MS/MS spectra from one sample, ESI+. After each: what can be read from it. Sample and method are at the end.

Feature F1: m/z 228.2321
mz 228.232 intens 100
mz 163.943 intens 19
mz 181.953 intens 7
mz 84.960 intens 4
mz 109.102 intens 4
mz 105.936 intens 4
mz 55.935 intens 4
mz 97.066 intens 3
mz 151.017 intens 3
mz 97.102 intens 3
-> Likely inorganic or metal-containing ion. This scan alone may not settle the call. (p = 0.77). RT 3.0 min.

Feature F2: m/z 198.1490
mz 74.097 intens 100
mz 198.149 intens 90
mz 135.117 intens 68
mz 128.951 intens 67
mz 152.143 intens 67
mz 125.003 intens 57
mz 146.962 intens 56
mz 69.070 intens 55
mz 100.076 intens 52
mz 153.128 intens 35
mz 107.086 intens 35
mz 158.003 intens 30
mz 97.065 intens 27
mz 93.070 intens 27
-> Neutral losses: CH3NO to 153.128, CH2O2 to 152.143, C3H9NO2 to 107.086. Fragments: 152.143 C10H18N+, 135.117 C10H15+, 74.097 C4H12N+. Best ion formula, uncertain: C11H20NO2+. (p = 0.72). RT 3.1 min.

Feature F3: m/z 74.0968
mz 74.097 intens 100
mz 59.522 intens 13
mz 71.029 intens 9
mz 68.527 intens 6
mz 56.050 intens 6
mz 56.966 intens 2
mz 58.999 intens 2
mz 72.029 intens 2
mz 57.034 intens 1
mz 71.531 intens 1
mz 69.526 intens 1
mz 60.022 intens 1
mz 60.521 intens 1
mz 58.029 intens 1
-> Best ion formula, uncertain: C4H12N+. RT 3.1 min.

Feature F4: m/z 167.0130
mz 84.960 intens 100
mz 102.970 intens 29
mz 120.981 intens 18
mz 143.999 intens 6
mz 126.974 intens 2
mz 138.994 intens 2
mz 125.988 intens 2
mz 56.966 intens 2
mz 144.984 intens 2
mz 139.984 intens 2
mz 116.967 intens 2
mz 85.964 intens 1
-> Likely inorganic or metal-containing ion. (p = 0.80). RT 3.2 min.

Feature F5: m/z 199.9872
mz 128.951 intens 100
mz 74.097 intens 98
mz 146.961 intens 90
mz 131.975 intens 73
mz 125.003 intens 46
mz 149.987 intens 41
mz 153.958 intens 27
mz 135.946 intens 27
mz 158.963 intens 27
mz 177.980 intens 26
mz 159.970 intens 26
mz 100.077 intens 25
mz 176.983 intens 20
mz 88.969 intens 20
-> Likely inorganic or metal-containing ion. (p = 0.80). RT 3.2 min.

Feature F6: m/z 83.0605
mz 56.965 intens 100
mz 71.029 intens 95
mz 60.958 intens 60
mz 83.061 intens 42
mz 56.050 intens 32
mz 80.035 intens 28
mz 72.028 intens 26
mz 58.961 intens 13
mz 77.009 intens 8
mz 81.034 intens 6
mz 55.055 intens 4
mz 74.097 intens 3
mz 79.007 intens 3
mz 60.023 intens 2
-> Neutral losses: HCN to 56.050. Best ion formula, uncertain: C4H7N2+. The call may need more than this one scan. Much of the strong signal is not assigned to this ion. RT 3.2 min.

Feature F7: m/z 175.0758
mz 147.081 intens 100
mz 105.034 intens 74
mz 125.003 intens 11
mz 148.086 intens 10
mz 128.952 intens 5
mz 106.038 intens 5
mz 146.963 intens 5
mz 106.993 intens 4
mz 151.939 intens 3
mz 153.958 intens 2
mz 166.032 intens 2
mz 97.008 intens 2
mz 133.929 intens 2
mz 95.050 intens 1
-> Neutral losses: CO to 147.081. Assigned ions: 147.081 C10H11O+, 105.034 C7H5O+. Likely 4-Benzoylbutyric acid, O=C(O)CCCC(=O)c1ccccc1 (C11H12O3, [M+H-H2O]+). (p = 0.72). RT 3.2 min.
Ranked candidates for C11H12O3 [M+H-H2O]+: 4-Benzoylbutyric acid, O=C(O)CCCC(=O)c1ccccc1 (0.72); something else (0.28)

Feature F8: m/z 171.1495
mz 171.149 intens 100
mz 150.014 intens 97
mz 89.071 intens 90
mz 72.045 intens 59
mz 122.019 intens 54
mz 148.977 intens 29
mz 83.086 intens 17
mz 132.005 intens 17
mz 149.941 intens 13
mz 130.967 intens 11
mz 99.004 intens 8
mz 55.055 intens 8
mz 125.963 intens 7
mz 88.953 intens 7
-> Ion formula C9H19N2O+; adduct and structure open. This scan alone may not settle the call. RT 3.2 min.

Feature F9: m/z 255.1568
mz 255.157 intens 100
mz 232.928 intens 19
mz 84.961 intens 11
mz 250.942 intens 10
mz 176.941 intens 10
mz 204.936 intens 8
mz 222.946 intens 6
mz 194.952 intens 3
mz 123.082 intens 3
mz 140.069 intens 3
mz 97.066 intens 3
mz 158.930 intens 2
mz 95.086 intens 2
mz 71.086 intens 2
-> Ion formula C12H24NaO4+; adduct and structure open. Another ion of the same compound would help confirm this. RT 3.3 min.

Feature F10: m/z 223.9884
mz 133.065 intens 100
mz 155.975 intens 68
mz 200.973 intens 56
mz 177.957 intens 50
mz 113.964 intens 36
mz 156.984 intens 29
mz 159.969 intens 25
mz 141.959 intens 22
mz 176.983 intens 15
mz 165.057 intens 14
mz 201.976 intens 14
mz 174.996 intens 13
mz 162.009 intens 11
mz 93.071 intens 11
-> Likely inorganic or metal-containing ion. (p = 0.80). RT 3.3 min.

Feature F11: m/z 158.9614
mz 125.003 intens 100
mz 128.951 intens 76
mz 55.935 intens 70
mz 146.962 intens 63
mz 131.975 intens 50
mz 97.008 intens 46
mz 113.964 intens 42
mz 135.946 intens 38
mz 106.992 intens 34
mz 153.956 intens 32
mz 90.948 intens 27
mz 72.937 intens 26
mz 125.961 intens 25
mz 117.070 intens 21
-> Likely inorganic or metal-containing ion. (p = 0.80). RT 3.3 min.

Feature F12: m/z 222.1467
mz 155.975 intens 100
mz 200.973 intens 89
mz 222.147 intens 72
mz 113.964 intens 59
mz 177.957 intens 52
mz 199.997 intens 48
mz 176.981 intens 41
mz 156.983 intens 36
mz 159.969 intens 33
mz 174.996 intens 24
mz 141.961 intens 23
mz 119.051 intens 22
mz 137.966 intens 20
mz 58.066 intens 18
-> Ion formula C11H21NNaO2+; adduct and structure open. Another ion of the same compound would help confirm this. Much of the strong signal is not assigned to this ion. RT 3.3 min.

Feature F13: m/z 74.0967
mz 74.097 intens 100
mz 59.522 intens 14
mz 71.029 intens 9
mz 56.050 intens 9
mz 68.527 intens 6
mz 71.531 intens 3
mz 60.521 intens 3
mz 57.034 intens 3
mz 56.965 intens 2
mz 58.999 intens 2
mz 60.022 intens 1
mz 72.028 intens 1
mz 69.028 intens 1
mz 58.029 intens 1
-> Best ion formula, uncertain: C4H12N+. RT 3.3 min.

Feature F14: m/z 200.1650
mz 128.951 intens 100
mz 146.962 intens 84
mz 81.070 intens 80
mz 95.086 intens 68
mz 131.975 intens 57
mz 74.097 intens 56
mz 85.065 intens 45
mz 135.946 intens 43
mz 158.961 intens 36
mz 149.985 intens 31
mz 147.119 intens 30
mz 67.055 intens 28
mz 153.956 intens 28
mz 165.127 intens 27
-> Neutral losses: H2O + NH3 to 165.127. Main product ions: 165.127 C11H17O+, 95.086 C7H11+, 85.065 C5H9O+, 81.070 C6H9+, 74.097 C4H12N+, 67.055 C5H7+. Ion formula C11H22NO2+; adduct and structure open. Much of the strong signal is not assigned to this ion. RT 3.3 min.

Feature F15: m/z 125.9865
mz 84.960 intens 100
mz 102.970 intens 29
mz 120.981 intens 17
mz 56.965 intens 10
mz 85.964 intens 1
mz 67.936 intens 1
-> Reads as calcium adduct ion (CaC3H4NO2+). (p = 0.65). RT 3.3 min.

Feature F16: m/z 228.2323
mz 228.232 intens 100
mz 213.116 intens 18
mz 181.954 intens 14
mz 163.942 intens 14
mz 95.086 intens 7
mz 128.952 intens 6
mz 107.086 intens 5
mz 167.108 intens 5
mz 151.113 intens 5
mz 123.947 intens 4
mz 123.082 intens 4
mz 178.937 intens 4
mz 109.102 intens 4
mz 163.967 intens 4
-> Best ion formula, uncertain: C14H30NO+. This scan alone may not settle the call. RT 3.4 min.

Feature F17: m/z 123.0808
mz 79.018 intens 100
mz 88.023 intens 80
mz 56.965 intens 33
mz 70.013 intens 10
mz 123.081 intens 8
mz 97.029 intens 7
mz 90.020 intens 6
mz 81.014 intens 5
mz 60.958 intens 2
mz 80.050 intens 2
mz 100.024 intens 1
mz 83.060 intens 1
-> Ion C8H11O+, likely [M+H]+ of C8H10O; structure open. Much of the strong signal is not assigned to this ion. RT 3.4 min.

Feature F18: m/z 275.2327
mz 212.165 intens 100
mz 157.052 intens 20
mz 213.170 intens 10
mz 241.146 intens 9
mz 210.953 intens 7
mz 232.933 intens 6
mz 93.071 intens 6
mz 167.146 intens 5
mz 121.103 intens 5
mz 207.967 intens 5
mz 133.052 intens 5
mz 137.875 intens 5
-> Formula candidates: C14H31N2O3+ 0.10. RT 3.5 min.

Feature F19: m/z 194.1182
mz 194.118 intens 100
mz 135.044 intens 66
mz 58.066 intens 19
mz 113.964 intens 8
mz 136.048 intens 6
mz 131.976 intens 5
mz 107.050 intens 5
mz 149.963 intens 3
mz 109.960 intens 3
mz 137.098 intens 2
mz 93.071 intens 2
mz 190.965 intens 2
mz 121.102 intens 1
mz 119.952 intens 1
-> Neutral losses: C3H9N to 135.044. Fragments: 135.044 C8H7O2+, 58.066 C3H8N+. Tentatively (4-carboxyphenyl)methyl-trimethylazanium, C[N+](C)(C)Cc1ccc(C(=O)O)cc1 (C11H16NO2, [M]+). (p = 0.54). RT 3.5 min.
Ranked candidates for C11H16NO2 [M]+: (4-carboxyphenyl)methyl-trimethylazanium, C[N+](C)(C)Cc1ccc(C(=O)O)cc1 (0.54); (3-carboxyphenyl)methyl-trimethylazanium, C[N+](C)(C)Cc1cccc(C(=O)O)c1 (0.06); something else (0.40)

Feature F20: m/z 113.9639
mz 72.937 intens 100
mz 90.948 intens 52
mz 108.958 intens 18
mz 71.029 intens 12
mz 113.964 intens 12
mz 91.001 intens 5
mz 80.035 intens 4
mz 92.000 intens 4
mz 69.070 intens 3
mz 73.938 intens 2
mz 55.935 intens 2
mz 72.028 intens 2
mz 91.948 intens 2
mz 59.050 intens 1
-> Reads as iron adduct ion (FeC2H4NO+). (p = 0.97). RT 3.5 min.

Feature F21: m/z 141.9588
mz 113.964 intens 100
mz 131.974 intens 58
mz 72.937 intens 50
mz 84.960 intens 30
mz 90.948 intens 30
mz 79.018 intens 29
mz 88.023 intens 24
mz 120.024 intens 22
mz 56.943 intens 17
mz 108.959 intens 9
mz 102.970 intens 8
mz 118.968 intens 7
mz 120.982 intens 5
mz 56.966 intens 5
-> Likely inorganic or metal-containing ion. (p = 0.80). RT 3.6 min.

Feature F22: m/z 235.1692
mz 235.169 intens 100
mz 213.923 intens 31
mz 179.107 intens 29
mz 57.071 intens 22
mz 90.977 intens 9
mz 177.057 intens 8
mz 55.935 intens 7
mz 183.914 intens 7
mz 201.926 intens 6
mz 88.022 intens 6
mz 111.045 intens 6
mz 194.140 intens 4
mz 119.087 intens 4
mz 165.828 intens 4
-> Neutral losses: C4H8 to 179.107. Best ion formula, uncertain: C15H23O2+. RT 3.6 min.

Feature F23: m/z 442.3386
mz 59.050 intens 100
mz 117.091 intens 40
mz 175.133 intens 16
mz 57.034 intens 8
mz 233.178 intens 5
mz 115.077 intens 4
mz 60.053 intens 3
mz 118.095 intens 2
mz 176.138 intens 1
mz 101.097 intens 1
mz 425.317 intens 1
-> Main product ions: 175.133 C9H19O3+, 117.091 C6H13O2+, 59.050 C3H7O+, 57.034 C3H5O+. Likely PPG (7), CC(O)COC(C)COC(C)COC(C)COC(C)COC(C)COC(C)CO (C21H44O8, [M+NH4]+). (p = 0.86). RT 3.6 min.
Ranked candidates for C21H44O8 [M+NH4]+: PPG (7), CC(O)COC(C)COC(C)COC(C)COC(C)COC(C)COC(C)CO (0.86); CC(O)COCC(C)OCC(C)OCC(C)OCC(C)OCC(C)OCC(C)O (0.03); something else (0.11)

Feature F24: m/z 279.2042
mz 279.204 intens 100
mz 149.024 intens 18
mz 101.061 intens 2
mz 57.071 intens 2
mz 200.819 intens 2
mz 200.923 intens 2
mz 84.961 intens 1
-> Ion formula C14H28N2NaO2+; adduct and structure open. Another ion of the same compound would help confirm this. RT 3.6 min.

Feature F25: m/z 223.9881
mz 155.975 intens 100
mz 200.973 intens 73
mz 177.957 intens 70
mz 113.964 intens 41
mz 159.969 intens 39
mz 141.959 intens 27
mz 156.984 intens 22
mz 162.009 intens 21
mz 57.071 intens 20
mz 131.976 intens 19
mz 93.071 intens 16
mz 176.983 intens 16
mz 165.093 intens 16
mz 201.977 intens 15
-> Likely inorganic or metal-containing ion. (p = 0.80). RT 3.6 min.

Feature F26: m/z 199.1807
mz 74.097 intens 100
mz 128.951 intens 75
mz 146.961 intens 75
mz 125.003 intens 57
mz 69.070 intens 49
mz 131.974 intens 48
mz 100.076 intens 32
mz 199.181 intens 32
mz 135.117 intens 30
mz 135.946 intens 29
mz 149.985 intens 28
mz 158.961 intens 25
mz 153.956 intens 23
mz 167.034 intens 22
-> Peaks explained: 135.117 C10H15+, 100.076 C5H10NO+, 74.097 C4H12N+, 69.070 C5H9+. Ion C11H23N2O+, likely [M+H]+ of C11H22N2O; structure open. Much of the strong signal is not assigned to this ion. RT 3.7 min.

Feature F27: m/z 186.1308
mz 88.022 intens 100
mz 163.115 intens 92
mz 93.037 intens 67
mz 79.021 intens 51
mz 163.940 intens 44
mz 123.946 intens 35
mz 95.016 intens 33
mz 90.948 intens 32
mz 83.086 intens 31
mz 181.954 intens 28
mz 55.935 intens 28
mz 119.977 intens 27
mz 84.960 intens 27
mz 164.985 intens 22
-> Peaks explained: 88.022 C3H6NS+, 83.086 C6H11+. Best ion formula, uncertain: C10H20NS+. Much of the strong signal is not assigned to this ion. RT 3.7 min.

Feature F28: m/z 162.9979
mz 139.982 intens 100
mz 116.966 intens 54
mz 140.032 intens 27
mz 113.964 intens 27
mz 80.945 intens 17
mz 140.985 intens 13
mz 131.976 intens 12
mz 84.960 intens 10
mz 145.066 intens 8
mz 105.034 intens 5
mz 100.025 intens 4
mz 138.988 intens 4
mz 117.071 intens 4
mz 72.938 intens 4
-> Likely inorganic or metal-containing ion. (p = 0.80). RT 3.7 min.

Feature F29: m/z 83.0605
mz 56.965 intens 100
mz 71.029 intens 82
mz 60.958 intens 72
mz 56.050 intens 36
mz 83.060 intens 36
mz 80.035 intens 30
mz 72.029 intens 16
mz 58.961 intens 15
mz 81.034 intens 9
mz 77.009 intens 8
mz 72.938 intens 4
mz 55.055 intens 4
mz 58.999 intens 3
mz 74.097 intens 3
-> Neutral losses: HCN to 56.050. Best ion formula, uncertain: C4H7N2+. The call may need more than this one scan. Much of the strong signal is not assigned to this ion. RT 3.7 min.

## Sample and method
Sample origin: Mus musculus
Acquired on: Q-Exactive
Preparation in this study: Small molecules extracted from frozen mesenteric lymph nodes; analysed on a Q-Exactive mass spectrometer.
Study design: Mesenteric lymph node metabolites from male LDLR knockout mice on a high-fat diet, exposed either to room air or to IHH in a chamber for 4, 6 or 8 weeks. The design compares exposed mice with air controls.
Run details: genotype: LDLR knockout; medium: high-fat diet; material: mesenteric lymph node
Dataset: Mouse Mesenteric Lymph Node Metabolites
